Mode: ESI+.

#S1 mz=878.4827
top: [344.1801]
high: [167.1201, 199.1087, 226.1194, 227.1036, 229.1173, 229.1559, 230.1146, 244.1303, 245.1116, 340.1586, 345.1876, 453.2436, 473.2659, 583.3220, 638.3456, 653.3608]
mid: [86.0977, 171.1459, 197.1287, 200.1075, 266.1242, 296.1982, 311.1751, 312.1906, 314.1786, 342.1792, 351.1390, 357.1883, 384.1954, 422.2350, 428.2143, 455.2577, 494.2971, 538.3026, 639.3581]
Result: Small ions: 86.0977 C5H12N+. Commonly read as 86.0977 (leucine or isoleucine immonium), though other structures fit. Observed at 279 s.

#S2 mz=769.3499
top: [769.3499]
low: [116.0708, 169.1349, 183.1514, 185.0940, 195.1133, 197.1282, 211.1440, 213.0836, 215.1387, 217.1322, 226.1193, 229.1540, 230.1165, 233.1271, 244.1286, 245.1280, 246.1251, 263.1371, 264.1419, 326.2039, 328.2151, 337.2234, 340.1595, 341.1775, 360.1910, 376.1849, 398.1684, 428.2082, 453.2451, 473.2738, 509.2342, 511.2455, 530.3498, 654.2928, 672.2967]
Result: Likely formula C39H50N6O9 ([M+Na]+, ion C39H50N6NaO9+). Another ion of the same compound would help confirm this. Observed at 261 s.
Fragment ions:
  769.3499 C39H50N6NaO9+ precursor
  183.1514 C10H19N2O+
  169.1349 C9H17N2O+
  116.0708 C5H10NO2+

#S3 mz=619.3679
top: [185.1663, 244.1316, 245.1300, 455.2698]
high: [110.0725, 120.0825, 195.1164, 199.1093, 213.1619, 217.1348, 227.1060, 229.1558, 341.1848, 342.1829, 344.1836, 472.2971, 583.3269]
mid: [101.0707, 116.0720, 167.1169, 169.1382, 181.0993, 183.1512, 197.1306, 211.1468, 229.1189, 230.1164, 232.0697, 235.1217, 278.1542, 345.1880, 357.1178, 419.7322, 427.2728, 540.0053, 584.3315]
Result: Small ions: 116.0720 C5H10NO2+, 101.0707 C4H9N2O+. Observed at 267 s.

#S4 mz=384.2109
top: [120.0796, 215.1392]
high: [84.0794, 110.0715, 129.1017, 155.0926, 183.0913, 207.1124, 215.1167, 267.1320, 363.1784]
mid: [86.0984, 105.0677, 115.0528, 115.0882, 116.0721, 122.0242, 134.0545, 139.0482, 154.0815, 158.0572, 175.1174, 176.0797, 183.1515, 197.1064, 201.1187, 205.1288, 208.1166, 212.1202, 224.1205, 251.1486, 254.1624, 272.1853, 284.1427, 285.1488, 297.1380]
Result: Tentative composition C18H30N3O6+. The call may need more than this one scan. Observed at 256 s.
Fragment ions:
  284.1427 C16H18N3O2+
  272.1853 C14H26NO4+
  267.1320 C13H19N2O4+
  251.1486 C11H23O6+
  215.1392 C10H19N2O3+
  207.1124 C11H15N2O2+
  197.1064 C13H13N2+
  183.1515 C10H19N2O+
  183.0913 C12H11N2+
  158.0572 C5H8N3O3+
  154.0815 C3H12N3O4+
  134.0545 C3H8N3O3+
  129.1017 C6H13N2O+
  122.0242 C6H4NO2+
  120.0796 C8H10N+
  116.0721 C5H10NO2+
  115.0882 C5H11N2O+
  115.0528 C9H7+
  110.0715 C5H8N3+
  105.0677 C3H9N2O2+
  86.0984 C5H12N+
  84.0794 C5H10N+

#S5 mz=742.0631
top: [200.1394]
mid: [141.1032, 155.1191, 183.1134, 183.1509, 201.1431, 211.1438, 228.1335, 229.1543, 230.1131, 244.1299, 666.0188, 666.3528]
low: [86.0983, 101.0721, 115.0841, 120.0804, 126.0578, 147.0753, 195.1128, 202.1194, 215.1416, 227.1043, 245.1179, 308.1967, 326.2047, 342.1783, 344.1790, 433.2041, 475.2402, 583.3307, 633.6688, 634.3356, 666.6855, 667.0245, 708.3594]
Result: Small ions: 101.0721 C4H9N2O+, 86.0983 C5H12N+. Observed at 275 s.

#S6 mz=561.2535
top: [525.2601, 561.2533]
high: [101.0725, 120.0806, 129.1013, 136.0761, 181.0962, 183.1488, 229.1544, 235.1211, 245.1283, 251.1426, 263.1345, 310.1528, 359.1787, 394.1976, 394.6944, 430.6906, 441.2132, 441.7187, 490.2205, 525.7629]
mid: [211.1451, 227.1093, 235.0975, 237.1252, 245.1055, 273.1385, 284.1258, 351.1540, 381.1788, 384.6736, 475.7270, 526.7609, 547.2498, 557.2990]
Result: Small ions: 101.0725 C4H9N2O+. Observed at 285 s.

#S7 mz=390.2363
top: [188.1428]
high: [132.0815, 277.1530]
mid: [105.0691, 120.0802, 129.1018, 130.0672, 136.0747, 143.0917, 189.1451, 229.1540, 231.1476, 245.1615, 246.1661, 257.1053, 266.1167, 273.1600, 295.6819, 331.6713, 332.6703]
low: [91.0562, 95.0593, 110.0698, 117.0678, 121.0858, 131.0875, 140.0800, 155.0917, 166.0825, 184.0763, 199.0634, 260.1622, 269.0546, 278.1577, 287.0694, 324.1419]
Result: Tentative composition C21H32N3O4+. This scan alone may not settle the call. Observed at 259 s.
Fragment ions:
  277.1530 C15H21N2O3+
  273.1600 C16H21N2O2+
  266.1167 C12H16N3O4+
  231.1476 C14H19N2O+
  229.1540 C11H21N2O3+
  188.1428 C13H18N+
  184.0763 C12H10NO+
  166.0825 C4H12N3O4+
  136.0747 C8H10NO+
  132.0815 C9H10N+
  131.0875 C10H11+
  129.1018 C6H13N2O+
  121.0858 C5H13O3+
  120.0802 C8H10N+
  117.0678 C4H9N2O2+
  110.0698 C5H8N3+
  105.0691 C8H9+
  95.0593 C5H7N2+

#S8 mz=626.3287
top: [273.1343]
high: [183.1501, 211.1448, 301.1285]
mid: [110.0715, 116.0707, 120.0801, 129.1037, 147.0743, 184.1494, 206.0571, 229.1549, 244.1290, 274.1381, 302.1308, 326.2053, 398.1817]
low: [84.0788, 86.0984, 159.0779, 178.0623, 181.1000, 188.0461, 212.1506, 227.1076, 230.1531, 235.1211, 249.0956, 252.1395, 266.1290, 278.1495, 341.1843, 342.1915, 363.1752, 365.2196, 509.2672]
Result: Likely formula C31H43N7O7 ([M+H]+, ion C31H44N7O7+). Observed at 284 s.
Fragment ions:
  278.1495 C14H20N3O3+
  266.1290 C16H16N3O+
  230.1531 C15H20NO+
  229.1549 C11H21N2O3+
  211.1448 C11H19N2O2+
  206.0571 C9H8N3O3+
  188.0461 C9H6N3O2+
  183.1501 C10H19N2O+
  181.1000 C14H13+
  178.0623 C8H8N3O2+
  159.0779 C6H11N2O3+
  129.1037 C6H13N2O+
  120.0801 C8H10N+
  116.0707 C5H10NO2+
  110.0715 C5H8N3+

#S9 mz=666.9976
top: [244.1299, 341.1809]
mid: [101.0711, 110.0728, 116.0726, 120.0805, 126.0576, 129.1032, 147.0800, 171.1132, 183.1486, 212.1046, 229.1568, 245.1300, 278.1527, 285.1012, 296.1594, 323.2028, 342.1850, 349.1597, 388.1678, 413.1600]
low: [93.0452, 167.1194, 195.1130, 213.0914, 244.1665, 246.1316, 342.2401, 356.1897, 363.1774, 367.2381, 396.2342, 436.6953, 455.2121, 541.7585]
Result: Small ions: 116.0726 C5H10NO2+, 101.0711 C4H9N2O+. Observed at 283 s.

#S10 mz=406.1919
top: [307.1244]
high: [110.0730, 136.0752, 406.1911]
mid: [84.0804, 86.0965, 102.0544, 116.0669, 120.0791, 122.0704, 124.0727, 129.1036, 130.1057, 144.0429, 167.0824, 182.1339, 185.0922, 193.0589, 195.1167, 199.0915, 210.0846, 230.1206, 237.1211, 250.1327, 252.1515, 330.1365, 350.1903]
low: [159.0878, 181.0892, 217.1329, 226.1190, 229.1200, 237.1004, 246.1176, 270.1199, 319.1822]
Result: Small ions: 102.0544 C4H8NO2+, 86.0965 C5H12N+, 84.0804 C5H10N+. Observed at 256 s.

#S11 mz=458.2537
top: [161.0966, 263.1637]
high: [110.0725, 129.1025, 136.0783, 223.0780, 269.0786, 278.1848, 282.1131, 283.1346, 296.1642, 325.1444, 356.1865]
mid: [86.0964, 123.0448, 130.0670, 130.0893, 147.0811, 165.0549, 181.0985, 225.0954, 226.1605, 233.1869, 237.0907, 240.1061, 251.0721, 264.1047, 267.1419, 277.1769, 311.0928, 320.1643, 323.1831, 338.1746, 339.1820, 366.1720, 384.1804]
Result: Tentative composition C26H36NO6+. Observed at 282 s.
Fragment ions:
  384.1804 C22H26NO5+
  356.1865 C21H26NO4+
  339.1820 C18H27O6+
  338.1746 C21H24NO3+
  325.1444 C20H21O4+
  296.1642 C19H22NO2+
  283.1346 C18H19O3+
  282.1131 C17H16NO3+
  277.1769 C17H25O3+
  269.0786 C16H13O4+
  263.1637 C16H23O3+
  251.0721 C16H11O3+
  237.0907 C16H13O2+
  226.1605 C16H20N+
  223.0780 C15H11O2+
  165.0549 C9H9O3+
  161.0966 C11H13O+
  147.0811 C10H11O+
  130.0670 C9H8N+
  123.0448 C7H7O2+
  86.0964 C5H12N+
Structure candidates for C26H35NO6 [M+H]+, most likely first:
  CCN(CCOCCOC(=O)c1ccc(OC)c(OC)c1)C1CCc2cc(OC)ccc2C1 10%
  not listed 90%

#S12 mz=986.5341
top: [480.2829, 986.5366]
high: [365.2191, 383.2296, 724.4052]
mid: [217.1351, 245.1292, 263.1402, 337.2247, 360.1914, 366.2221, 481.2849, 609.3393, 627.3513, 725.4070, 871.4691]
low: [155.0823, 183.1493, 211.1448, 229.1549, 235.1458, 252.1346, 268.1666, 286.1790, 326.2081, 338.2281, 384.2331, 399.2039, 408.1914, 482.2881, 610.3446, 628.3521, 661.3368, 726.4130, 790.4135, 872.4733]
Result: Tentatively CCC(C)C(NC(=O)C1CCCN1C(=O)CNC(=O)C1CCCN1C(=O)C(Cc1ccccc1)NC(=O)C1CCCN1C(=O)C(Cc1ccc(O)cc1)NC(=O)C(N)C(C)C)C(=O)N1CCCC1C(=O)O or a related isomer (C51H71N9O11, [M+H]+). Observed at 251 s.
Fragment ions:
  986.5366 C51H72N9O11+ precursor
  217.1351 C13H17N2O+
  211.1448 C11H19N2O2+
  183.1493 C10H19N2O+
  155.0823 C7H11N2O2+
Structure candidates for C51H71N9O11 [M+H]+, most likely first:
  CCC(C)C(NC(=O)C1CCCN1C(=O)CNC(=O)C1CCCN1C(=O)C(Cc1ccccc1)NC(=O)C1CCCN1C(=O)C(Cc1ccc(O)cc1)NC(=O)C(N)C(C)C)C(=O)N1CCCC1C(=O)O 53%
  CC(C)CC(NC(=O)C1CCCN1C(=O)CNC(=O)C1CCCN1C(=O)C(Cc1ccccc1)NC(=O)C1CCCN1C(=O)C(Cc1ccc(O)cc1)NC(=O)C(N)C(C)C)C(=O)N1CCCC1C(=O)O (in silico) 3%
  not listed 44%

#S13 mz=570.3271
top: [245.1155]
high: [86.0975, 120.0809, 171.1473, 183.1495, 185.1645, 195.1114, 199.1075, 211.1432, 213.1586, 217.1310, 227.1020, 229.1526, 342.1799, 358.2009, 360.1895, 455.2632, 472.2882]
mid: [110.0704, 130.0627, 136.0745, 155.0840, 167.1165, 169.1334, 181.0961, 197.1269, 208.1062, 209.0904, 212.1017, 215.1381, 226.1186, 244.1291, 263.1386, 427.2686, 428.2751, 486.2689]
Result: Likely formula C30H43N5O6 ([M+H]+, ion C30H44N5O6+). Likely class: Polypeptides. This scan alone may not settle the call. Observed at 255 s.
Fragment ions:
  486.2689 C25H36N5O5+
  472.2882 C25H38N5O4+
  455.2632 C25H35N4O4+
  427.2686 C24H35N4O3+
  263.1386 C14H19N2O3+
  244.1291 C10H18N3O4+
  229.1526 C11H21N2O3+
  227.1020 C10H15N2O4+
  226.1186 C10H16N3O3+
  217.1310 C8H17N4O3+
  215.1381 C10H19N2O3+
  212.1017 C9H14N3O3+
  211.1432 C11H19N2O2+
  199.1075 C9H15N2O3+
  185.1645 C10H21N2O+
  183.1495 C10H19N2O+
  181.0961 C9H13N2O2+
  169.1334 C9H17N2O+
  155.0840 C12H11+
  120.0809 C8H10N+
  110.0704 C5H8N3+
  86.0975 C5H12N+

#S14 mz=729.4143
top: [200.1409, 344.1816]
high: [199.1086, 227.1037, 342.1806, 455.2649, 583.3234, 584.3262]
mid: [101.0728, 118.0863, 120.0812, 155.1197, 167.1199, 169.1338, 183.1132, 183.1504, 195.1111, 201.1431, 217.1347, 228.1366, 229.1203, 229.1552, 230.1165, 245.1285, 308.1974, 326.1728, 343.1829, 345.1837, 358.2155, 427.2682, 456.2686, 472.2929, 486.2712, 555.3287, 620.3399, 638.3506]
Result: Losses from the precursor: C3H9NO2 to 638.3506. Small ions: 167.1199 C9H15N2O+, 155.1197 C8H15N2O+, 118.0863 C5H12NO2+, 101.0728 C4H9N2O+. Observed at 274 s.

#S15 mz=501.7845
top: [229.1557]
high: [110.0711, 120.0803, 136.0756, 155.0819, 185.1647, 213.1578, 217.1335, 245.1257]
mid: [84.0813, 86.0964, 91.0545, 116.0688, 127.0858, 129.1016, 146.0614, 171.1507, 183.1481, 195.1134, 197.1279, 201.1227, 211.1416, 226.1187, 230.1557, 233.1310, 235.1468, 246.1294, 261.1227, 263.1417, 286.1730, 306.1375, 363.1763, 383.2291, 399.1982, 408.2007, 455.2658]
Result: Small ions: 116.0688 C5H10NO2+, 86.0964 C5H12N+, 84.0813 C5H10N+. Commonly read as 86.0964 (leucine or isoleucine immonium), though other structures fit. Observed at 261 s.

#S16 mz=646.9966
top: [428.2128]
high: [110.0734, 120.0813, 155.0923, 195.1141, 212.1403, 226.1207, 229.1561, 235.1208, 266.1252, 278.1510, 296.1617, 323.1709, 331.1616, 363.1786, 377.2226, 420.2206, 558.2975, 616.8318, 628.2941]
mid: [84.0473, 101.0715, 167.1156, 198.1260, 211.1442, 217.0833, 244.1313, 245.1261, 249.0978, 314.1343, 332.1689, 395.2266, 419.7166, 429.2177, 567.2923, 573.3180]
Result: Small ions: 101.0715 C4H9N2O+. Observed at 279 s.

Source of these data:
Source given for the study: environmental samples
MS platform: maXis
Preparation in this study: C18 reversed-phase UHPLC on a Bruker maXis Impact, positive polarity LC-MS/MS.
Setting: cave
Material: bacterial isolate
Study: Cave Bacteria Metabolic Profiling
Tags: Cave Bacteria
